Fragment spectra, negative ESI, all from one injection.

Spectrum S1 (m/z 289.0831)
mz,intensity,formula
116.0354,3,
179.0565,2,
180.0302,6,C8H6NO4-
187.0966,2,
201.1034,5,C12H13N2O- loss of C2O4
203.0828,16,C11H11N2O2- loss of C3H2O3
204.0863,2,
245.0932,100,C13H13N2O3- loss of CO2
246.0967,17,
261.1339,8,
267.0752,7,
289.0833,58,C14H13N2O5- precursor
Interpretation: Ion C14H13N2O5-, likely [M-H]- of C14H14N2O5; structure open.

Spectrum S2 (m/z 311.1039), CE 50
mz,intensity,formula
93.0349,100,C6H5O-
147.0305,35,
148.0357,29,
174.0561,71,C10H8NO2-
189.0643,44,
190.0705,44,
191.0831,73,C10H11N2O2-
192.0876,26,
217.0654,23,C16H9O- loss of CH6N2O3
311.1022,65,C17H15N2O4- precursor
Interpretation: Ion C17H15N2O4-, likely [M-H]- of C17H16N2O4; structure open.
Candidates for C17H16N2O4 [M-H]-, with the chance of each: 0.10 CC(=CNC(=O)c1ccccc1O)NC(=O)c1ccccc1O | 0.90 other

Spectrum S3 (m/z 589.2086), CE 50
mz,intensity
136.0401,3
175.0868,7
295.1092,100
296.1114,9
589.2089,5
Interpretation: No formula scored well. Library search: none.

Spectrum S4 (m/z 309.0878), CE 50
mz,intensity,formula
132.0460,3,
136.0399,14,C7H6NO2-
147.0329,11,C8H5NO2-•
148.0376,3,
159.0326,6,
160.0414,18,C9H6NO2-
161.0434,5,
172.0401,13,C10H6NO2-
173.0482,5,
174.0563,6,C10H8NO2-
189.0672,100,C10H9N2O2-
190.0693,13,
191.0827,5,
309.0888,50,C17H13N2O4- precursor
Interpretation: Ion C17H13N2O4-, likely [M-H]- of C17H14N2O4; structure open.

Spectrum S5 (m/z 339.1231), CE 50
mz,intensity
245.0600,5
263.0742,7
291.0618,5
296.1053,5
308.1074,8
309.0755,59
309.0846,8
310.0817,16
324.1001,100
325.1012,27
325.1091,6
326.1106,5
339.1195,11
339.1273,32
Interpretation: Ion formula C20H19O5-; adduct and structure open.

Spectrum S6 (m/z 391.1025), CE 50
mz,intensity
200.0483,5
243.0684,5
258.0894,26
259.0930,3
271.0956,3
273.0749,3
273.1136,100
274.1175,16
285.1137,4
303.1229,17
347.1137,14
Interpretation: Neutral losses: CO2 to 347.1137. Candidate ion formulas, none certain: C13H20N4O8P-, score 0.17. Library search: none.

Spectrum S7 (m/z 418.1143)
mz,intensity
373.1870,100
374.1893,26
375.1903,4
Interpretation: Ion formula C20H20NO9-; adduct and structure open. This scan alone may not settle the call. Much of the strong signal is not assigned to this ion.

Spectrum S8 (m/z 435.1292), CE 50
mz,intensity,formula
166.0268,15,C8H6O4-•
181.0511,56,C9H9O4-
272.1057,18,C16H16O4-•
287.1295,13,C17H19O4-
317.1410,6,
331.1180,9,C18H19O6-
332.1287,8,
347.1499,20,C19H23O6- loss of C2O4
348.1555,7,
391.1401,100,C20H23O8- loss of CO2
392.1454,9,
Interpretation: Tentative composition C21H23O10-.

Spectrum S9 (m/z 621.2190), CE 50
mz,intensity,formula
166.0271,3,
181.0498,11,C9H9O4-
387.1064,2,
402.1310,3,
417.1555,100,C22H25O8-
418.1580,24,
419.1595,4,
Interpretation: Tentative composition C30H37O14-.

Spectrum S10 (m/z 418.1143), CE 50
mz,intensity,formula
212.0716,39,C13H10NO2-
256.0612,91,C14H10NO4-
418.1134,100,C20H20NO9- precursor
Interpretation: Ion C20H20NO9-, likely [M-H]- of C20H21NO9; structure open. This scan alone may not settle the call.
Candidates for C20H21NO9 [M-H]-, with the chance of each: 0.18 O=C(Nc1ccc(OC2OC(CO)C(O)C(O)C2O)cc1C(=O)O)c1ccccc1 (in silico) | 0.03 O=C(Nc1ccc(OC2OC(CO)C(O)C(O)C2O)c(C(=O)O)c1)c1ccccc1 (in silico) | 0.79 other

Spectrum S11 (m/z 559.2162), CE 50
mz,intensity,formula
59.0126,3,
101.0230,4,C2H6NaO3-
116.9288,6,
447.2383,100,C25H35O7-
448.2440,26,
515.2274,96,C26H36NaO9- loss of CO2
516.2306,15,
517.2321,6,
559.2170,18,C27H36NaO11- precursor
Interpretation: Tentative composition C27H36NaO11-. This ion alone may not settle the call.

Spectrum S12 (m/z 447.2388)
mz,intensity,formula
177.0193,5,C9H5O4-
192.0427,7,C10H8O4-•
207.0666,12,C11H11O4-
237.0403,37,C11H9O6-
238.0429,4,
243.1237,2,C12H19O5-
293.0663,6,C14H13O7-
343.2131,5,C18H31O6-
373.1292,4,
378.0660,3,
403.1403,7,
417.1560,3,
418.1133,3,
447.2386,100,C25H35O7- precursor
Interpretation: Tentative composition C25H35O7-.

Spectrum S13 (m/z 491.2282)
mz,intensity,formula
237.0401,19,C11H9O6-
253.1088,5,C13H17O5-
281.0663,6,C13H13O7-
345.0611,34,
346.0648,6,
360.0547,4,
378.0664,10,
387.1081,4,
417.1546,8,C22H25O8- loss of C4H10O
433.1486,10,
447.2383,100,C25H35O7- loss of CO2
448.2415,27,
449.2456,6,
491.2281,26,C26H35O9- precursor
Interpretation: Tentative composition C26H35O9-.

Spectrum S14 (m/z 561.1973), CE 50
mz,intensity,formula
59.0134,53,C2H3O2-
73.0287,20,C3H5O2-
101.0247,83,C4H5O3-
137.0287,14,
161.0462,77,C6H9O5-
221.0678,23,
309.1143,55,
339.1195,70,
339.1261,68,
448.2392,45,
516.2297,21,
531.1869,17,C27H31O11- loss of CH2O
543.1888,100,C28H31O11- loss of H2O
544.1907,23,
Interpretation: Tentative composition C28H33O12-.

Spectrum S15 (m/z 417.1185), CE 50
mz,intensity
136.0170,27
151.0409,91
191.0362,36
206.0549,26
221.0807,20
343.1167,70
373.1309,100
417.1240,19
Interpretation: Tentative composition C21H21O9-.

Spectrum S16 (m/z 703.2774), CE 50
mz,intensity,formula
201.0670,2,
336.1113,3,
351.1350,100,C20H19N2O4-
352.1379,25,
353.1428,3,
Interpretation: Tentative composition C40H39N4O8-. This scan alone may not settle the call.

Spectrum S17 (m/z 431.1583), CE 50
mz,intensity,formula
135.0476,3,
148.0532,5,C9H8O2-•
152.9965,4,
291.0963,3,C12H16N2NaO5-
415.1294,3,
416.1346,42,C22H21N2NaO5-•
417.1333,3,
417.1430,5,C22H22N2NaO5- loss of CH2
418.1416,3,
431.1595,100,C23H24N2NaO5- precursor
Interpretation: Tentatively COc1cc(C=CC(=O)NCCCCNC(=O)C=Cc2ccc(O)cc2)ccc1O or a related isomer (C23H26N2O5, [M+Na-2H]-). This ion alone may not settle the call.

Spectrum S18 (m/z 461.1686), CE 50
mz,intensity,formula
134.0349,3,
148.0562,2,
160.0391,2,
175.0260,2,C7H6NNaO3-•
176.0366,2,
232.0954,3,C11H15NNaO3-
247.1099,6,C16H16NaO-
273.0865,6,C12H14N2NaO4-
274.0936,2,C12H15N2NaO4-•
275.1039,5,C14H15N2O4-
431.1227,6,C22H20N2NaO6- loss of C2H6
446.1457,17,C23H23N2NaO6-•
447.1478,5,
461.1685,100,C24H26N2NaO6- precursor
Interpretation: [M+Na-2H]- of C24H28N2O6; best candidate, uncertain: Diferuloyl putrescine, COc1cc(C=CC(=O)NCCCCNC(=O)C=Cc2ccc(O)c(OC)c2)ccc1O. This ion alone may not settle the call.

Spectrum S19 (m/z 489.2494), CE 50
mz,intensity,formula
59.0131,2,C2H3O2-
59.0186,1,
71.0137,1,C3H3O2-
73.0289,3,C3H5O2-
101.0245,1,C4H5O3-
161.0470,1,
447.2379,1,C25H35O7- loss of C2H2O
489.2487,100,C27H37O8- precursor
Interpretation: Ion C27H37O8-, likely [M-H]- of C27H38O8; structure open.

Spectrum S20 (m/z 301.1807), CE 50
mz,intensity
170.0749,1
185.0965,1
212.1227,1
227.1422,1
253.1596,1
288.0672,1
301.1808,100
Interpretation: Tentative composition C19H25O3-.

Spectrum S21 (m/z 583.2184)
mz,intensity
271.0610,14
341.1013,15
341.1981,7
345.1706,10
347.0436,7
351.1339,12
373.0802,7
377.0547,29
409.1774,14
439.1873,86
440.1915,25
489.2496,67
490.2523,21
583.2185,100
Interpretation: Ion formula C31H35O11-; adduct and structure open. This scan alone may not settle the call.

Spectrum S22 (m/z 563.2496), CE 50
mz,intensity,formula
44.9975,19,CHO2-
517.2424,11,
563.2520,100,C29H39O11- precursor
Interpretation: Tentative composition C29H39O11-. This scan alone may not settle the call.

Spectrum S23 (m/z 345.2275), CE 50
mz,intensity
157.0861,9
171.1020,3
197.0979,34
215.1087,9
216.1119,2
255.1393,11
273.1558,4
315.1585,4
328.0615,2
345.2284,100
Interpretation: Tentative composition C18H33O6-. This scan alone may not settle the call.

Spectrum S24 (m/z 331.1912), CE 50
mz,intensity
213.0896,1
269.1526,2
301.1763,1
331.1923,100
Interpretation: Ion C20H27O4-, likely [M-H]- of C20H28O4; structure open.

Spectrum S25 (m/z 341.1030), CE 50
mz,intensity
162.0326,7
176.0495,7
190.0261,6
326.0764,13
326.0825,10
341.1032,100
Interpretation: Ion C19H17O6-, likely [M-H]- of C19H18O6; structure open.

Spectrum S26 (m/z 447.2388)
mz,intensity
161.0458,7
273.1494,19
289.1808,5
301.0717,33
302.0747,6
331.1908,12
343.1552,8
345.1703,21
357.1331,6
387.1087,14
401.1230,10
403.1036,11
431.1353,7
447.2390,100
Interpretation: Tentative composition C25H35O7-.

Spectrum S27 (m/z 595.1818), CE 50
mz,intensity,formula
163.0396,9,C9H7O3-
401.1239,40,C21H21O8-
402.1299,5,
413.1241,11,C22H21O8-
431.1346,100,C22H23O9-
432.1386,24,
595.1838,17,C31H31O12- precursor
Interpretation: Tentative composition C31H31O12-. This scan alone may not settle the call.

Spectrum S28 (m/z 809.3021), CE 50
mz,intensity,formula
149.0600,9,C9H9O2-
150.0356,12,
151.0394,20,C8H7O3-
165.0556,100,C9H9O3-
165.0621,17,
179.0720,8,C10H11O3-
195.0653,61,C10H11O4-
195.0731,10,
196.0695,10,
417.1519,18,
565.2128,18,C24H37O15-
566.2031,7,
613.2198,7,
809.3017,83,C42H49O16- precursor
Interpretation: Tentatively COc1cc(C(O)C(CO)Oc2c(OC)cc(C3OCC4C(c5cc(OC)c(OC(CO)C(O)c6ccc(O)c(OC)c6)c(OC)c5)OCC34)cc2OC)ccc1O or a related isomer (C42H50O16, [M-H]-).
Candidates for C42H50O16 [M-H]-, with the chance of each: 0.17 COc1cc(C(O)C(CO)Oc2c(OC)cc(C3OCC4C(c5cc(OC)c(OC(CO)C(O)c6ccc(O)c(OC)c6)c(OC)c5)OCC34)cc2OC)ccc1O | 0.08 COc1cc(C(O)C(CO)Oc2ccc(C(O)C(CO)Oc3c(OC)cc(C4OCC5C(c6cc(OC)c(O)c(OC)c6)OCC45)cc3OC)cc2OC)ccc1O | 0.03 COc1cc(C(O)C(CO)Oc2c(OC)cc(C3OCC4C(c5cc(OC)c(OC(CO)C(O)c6cccc(O)c6OC)c(OC)c5)OCC34)cc2OC)ccc1O | 0.72 other

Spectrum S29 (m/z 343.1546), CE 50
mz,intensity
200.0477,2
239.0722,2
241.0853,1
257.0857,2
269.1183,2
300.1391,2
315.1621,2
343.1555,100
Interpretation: Ion formula C20H23O5-; adduct and structure open. This scan alone may not settle the call.
